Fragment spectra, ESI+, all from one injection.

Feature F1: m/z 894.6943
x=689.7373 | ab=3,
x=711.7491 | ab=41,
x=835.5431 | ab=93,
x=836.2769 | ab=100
Ion formula C50H98NNaO8P+; adduct and structure open. This ion alone may not settle the call. Some main peaks are unassigned, so the spectrum may be mixed. Retention 25.3 min.

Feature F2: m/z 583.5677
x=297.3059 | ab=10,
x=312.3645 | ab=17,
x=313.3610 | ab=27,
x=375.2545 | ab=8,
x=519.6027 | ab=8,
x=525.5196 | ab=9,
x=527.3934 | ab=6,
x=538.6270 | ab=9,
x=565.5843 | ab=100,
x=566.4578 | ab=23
Ion formula C37H75O4+; adduct and structure open. This scan alone may not settle the call. Some main peaks are unassigned, so the spectrum may be mixed. Retention 25.3 min.

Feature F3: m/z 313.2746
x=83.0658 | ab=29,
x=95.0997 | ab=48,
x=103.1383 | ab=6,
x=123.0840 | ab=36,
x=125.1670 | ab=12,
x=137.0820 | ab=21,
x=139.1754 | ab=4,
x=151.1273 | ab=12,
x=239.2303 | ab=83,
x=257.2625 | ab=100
Ion formula C19H37O3+; adduct and structure open. This scan alone may not settle the call. Some main peaks are unassigned, so the spectrum may be mixed. Retention 25.3 min.

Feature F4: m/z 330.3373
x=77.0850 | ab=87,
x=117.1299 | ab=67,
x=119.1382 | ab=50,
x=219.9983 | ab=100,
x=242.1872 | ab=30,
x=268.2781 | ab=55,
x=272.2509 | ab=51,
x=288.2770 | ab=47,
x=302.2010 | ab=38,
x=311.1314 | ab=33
Ion formula C20H44NO2+; adduct and structure open. Some main peaks are unassigned, so the spectrum may be mixed. Retention 25.3 min.

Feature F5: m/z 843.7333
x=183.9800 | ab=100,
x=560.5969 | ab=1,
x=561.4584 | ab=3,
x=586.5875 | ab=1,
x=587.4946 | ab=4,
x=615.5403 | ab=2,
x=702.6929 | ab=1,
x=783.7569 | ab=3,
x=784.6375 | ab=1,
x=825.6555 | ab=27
Tentative composition C49H100N2O6P+. This scan alone may not settle the call. Retention 25.4 min.

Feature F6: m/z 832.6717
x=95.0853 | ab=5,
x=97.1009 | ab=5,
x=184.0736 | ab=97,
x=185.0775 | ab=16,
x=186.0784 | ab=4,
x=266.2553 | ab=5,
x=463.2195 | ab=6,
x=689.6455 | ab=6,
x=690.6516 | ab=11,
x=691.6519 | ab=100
Tentative composition C47H93NO8P+. What was isolated is the M+2 isotope of that ion. Retention 25.4 min.

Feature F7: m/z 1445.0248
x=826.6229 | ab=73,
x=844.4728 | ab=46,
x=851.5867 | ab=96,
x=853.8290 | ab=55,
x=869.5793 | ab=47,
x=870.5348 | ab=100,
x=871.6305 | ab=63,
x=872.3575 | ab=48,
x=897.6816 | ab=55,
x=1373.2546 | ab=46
Tentative composition C79H148NO17P2+. This scan alone may not settle the call. Some main peaks are unassigned, so the spectrum may be mixed. Retention 25.4 min.

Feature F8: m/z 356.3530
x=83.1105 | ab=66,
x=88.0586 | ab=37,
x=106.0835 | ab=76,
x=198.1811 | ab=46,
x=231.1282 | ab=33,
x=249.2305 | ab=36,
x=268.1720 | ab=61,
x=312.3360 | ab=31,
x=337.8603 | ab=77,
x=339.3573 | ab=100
Tentative composition C22H46NO2+. Some main peaks are unassigned, so the spectrum may be mixed. Retention 25.4 min.

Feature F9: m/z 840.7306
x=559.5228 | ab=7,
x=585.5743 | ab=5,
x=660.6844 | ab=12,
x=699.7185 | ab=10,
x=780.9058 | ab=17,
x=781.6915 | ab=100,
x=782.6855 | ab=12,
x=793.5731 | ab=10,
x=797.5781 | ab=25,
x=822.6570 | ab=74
Tentative composition C50H98NO8+. Retention 25.4 min.

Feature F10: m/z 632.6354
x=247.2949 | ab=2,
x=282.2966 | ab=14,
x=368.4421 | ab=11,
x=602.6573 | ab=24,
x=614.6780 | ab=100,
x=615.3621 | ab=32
Likely inorganic or metal-containing ion. Retention 25.4 min.

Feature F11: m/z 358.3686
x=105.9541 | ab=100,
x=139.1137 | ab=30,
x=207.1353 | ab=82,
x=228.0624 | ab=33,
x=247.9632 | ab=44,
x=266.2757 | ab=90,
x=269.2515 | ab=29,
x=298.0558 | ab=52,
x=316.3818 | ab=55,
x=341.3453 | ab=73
Tentative composition C22H48NO2+. Retention 25.5 min.

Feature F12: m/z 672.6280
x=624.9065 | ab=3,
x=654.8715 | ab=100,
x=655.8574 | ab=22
Ion formula C42H83NNaO3+; adduct and structure open. This ion alone may not settle the call. Retention 25.5 min.

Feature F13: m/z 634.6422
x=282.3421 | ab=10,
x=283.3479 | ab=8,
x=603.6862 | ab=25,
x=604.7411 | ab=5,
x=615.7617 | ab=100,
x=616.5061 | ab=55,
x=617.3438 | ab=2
Ion formula C42H82NO2+; adduct and structure open. What was isolated is the M+2 isotope of that ion. Retention 25.5 min.

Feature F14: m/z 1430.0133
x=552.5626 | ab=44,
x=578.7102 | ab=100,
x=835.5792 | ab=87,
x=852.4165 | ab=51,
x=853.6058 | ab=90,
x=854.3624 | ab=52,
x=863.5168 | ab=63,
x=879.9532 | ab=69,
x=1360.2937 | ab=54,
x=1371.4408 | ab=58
Tentative composition C79H147O17P2+. This ion alone may not settle the call. Some main peaks are unassigned, so the spectrum may be mixed. Retention 25.6 min.

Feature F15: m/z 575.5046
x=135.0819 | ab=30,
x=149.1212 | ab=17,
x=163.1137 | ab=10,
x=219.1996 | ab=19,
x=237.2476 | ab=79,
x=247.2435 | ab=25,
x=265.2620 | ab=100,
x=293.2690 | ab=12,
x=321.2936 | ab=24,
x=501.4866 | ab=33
Tentative composition C37H67O4+. This scan alone may not settle the call. Some main peaks are unassigned, so the spectrum may be mixed. Retention 25.6 min.

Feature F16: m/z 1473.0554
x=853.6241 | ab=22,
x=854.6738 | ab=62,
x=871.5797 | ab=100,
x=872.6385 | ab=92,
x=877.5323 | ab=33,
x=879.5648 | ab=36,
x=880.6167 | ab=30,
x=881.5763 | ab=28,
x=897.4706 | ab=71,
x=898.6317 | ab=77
Tentative composition C81H152NO17P2+. Some main peaks are unassigned, so the spectrum may be mixed. Retention 25.6 min.

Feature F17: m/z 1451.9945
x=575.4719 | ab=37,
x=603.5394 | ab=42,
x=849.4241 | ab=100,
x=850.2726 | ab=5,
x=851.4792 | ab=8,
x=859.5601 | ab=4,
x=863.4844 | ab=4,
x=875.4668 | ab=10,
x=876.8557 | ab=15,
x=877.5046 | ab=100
Tentative composition C79H146NaO17P2+. This scan alone may not settle the call. Some main peaks are unassigned, so the spectrum may be mixed. Retention 25.7 min.

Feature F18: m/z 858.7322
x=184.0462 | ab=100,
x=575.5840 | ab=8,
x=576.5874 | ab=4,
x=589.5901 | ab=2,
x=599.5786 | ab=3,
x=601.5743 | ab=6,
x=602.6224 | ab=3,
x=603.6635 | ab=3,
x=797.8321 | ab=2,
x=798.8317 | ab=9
Tentative composition C50H101NO7P+. This scan alone may not settle the call. Retention 25.8 min.

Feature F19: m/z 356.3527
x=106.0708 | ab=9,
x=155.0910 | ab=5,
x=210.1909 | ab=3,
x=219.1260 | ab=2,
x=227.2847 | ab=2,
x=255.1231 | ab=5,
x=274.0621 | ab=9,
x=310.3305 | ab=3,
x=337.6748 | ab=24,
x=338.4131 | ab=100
Tentative composition C22H46NO2+. Some main peaks are unassigned, so the spectrum may be mixed. Retention 25.8 min.

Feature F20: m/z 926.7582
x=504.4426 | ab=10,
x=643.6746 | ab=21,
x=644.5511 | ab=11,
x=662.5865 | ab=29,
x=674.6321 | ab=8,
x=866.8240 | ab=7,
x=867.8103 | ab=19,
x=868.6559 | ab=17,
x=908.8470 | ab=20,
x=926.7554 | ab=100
Tentative composition C54H105NO8P+. This ion alone may not settle the call. Retention 25.9 min.

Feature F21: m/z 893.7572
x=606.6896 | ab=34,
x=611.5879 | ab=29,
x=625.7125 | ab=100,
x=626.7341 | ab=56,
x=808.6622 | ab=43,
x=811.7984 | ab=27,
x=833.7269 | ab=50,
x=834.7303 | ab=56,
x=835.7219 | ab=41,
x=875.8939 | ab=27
Tentative composition C53H101N2O8+. This ion alone may not settle the call. Retention 25.9 min.

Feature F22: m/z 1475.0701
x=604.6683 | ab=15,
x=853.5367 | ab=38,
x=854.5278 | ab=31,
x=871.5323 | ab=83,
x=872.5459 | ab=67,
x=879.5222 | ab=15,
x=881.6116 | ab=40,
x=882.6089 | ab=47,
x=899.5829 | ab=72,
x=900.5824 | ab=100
Tentative composition C81H154NO17P2+. Some main peaks are unassigned, so the spectrum may be mixed. Retention 25.9 min.

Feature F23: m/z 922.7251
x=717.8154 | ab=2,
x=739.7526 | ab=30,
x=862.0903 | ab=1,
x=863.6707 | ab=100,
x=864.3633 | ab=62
Tentative composition C52H102NNaO8P+. This ion alone may not settle the call. Retention 26.0 min.

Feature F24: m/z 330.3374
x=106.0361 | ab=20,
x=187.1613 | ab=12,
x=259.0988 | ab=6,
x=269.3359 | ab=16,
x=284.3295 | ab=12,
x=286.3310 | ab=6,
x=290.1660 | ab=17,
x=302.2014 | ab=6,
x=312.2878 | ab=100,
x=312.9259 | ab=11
Tentative composition C20H44NO2+. Some main peaks are unassigned, so the spectrum may be mixed. Retention 26.0 min.

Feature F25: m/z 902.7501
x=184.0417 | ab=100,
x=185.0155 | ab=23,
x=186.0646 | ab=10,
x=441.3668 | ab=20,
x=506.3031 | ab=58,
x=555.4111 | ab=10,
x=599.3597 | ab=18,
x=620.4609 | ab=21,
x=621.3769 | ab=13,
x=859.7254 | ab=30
Tentative composition C52H103NO8P+. What was isolated is the M+2 isotope of that ion. Retention 26.0 min.

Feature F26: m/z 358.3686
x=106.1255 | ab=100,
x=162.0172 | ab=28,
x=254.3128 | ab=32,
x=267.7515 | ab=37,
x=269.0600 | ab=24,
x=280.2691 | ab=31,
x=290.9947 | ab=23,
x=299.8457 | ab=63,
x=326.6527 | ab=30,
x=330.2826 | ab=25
Tentative composition C22H48NO2+. Retention 26.0 min.

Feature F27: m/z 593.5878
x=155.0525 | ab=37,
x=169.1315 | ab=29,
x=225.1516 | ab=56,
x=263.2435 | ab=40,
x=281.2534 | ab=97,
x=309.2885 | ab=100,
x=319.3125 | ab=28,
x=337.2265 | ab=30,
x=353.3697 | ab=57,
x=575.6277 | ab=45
Tentative composition C39H77O3+. This ion alone may not settle the call. Some main peaks are unassigned, so the spectrum may be mixed. Retention 26.1 min.

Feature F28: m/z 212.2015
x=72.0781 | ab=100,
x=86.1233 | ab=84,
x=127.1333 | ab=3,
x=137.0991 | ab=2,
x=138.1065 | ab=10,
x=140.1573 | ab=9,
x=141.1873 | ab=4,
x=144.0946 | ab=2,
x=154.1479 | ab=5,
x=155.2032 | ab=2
Ion formula C13H26NO+; adduct and structure open. This scan alone may not settle the call. Some main peaks are unassigned, so the spectrum may be mixed. Retention 26.1 min.

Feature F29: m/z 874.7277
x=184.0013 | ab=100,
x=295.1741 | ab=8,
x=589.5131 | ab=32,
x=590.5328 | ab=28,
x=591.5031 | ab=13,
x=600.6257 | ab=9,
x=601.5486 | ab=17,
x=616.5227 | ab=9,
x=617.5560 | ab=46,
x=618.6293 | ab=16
Tentative composition C50H101NO8P+. This scan alone may not settle the call. Retention 26.1 min.

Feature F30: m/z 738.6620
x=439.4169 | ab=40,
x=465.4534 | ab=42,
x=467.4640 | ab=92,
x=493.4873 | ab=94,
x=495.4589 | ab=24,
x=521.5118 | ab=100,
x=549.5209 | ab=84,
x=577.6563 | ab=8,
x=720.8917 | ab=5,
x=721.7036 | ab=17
Tentative composition C45H88NO6+. This scan alone may not settle the call. Retention 26.1 min.

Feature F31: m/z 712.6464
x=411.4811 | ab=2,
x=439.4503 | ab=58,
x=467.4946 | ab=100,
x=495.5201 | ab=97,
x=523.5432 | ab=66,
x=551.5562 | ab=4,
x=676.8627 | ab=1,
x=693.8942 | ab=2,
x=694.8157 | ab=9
Ion formula C43H86NO6+; adduct and structure open. This scan alone may not settle the call. Retention 26.1 min.

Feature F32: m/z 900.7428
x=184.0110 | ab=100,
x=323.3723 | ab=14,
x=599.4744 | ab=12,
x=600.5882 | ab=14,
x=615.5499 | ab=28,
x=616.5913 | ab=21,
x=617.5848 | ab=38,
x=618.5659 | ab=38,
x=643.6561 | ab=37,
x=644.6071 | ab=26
Ion formula C52H103NO8P+; adduct and structure open. This scan alone may not settle the call. Retention 26.2 min.

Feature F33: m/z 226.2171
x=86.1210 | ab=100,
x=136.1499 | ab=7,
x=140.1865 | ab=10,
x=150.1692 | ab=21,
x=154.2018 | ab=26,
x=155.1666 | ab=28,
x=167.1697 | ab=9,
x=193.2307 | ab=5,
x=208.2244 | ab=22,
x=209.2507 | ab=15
Tentative composition C14H28NO+. This scan alone may not settle the call. Some main peaks are unassigned, so the spectrum may be mixed. Retention 26.3 min.

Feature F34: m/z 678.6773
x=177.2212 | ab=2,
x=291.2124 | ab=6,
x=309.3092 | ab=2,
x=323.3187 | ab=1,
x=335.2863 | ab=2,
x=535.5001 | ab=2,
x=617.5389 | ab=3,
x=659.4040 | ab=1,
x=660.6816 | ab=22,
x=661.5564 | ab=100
Tentative composition C44H88NO3+. Some main peaks are unassigned, so the spectrum may be mixed. Retention 26.3 min.

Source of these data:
Source: Homo sapiens
Mass spectrometer: LTQ Orbitrap Velos
Strain: HEK293T
Material: cells
Time: 48 h
Treatment: viral protein orf6 plasmid
Study: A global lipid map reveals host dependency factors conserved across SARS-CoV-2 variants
